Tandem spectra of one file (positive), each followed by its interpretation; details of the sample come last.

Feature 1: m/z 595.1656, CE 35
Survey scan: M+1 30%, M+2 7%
301.0846   973 <C20H13O3+>; 302.1445   999; 303.1426   650 <C14H23O7+>; 434.2466   32; 435.1382   30; 463.1109   185
464.1473   330 <C26H24O8+•>; 465.1288   445
-> Tentative composition C27H31O15+. A better scan would help confirm this. RT 46.6 min.

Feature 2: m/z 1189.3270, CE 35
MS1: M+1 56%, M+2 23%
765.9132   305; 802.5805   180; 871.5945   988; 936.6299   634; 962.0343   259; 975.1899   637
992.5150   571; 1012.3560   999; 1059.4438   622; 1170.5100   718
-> Tentative composition C54H61O30+. A better scan would help confirm this. Much of the strong signal is not assigned to this ion. RT 46.6 min.

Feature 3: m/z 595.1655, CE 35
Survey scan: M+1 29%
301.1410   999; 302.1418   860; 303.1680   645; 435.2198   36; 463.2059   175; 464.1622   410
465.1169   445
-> Tentative composition C27H31O15+. A better scan would help confirm this. Much of the strong signal is not assigned to this ion. RT 46.6 min.

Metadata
Listed for the study as a whole: Petroselinum crispum, blank sample
Instrument: LTQ-FT (Thermo Fisher Scientific)
Sample: organism: Petroselinum crispum; treatment: cultivation shelf grown; cultivar: Paramount; tissue: root
Project: LC-MS analysis of parsley
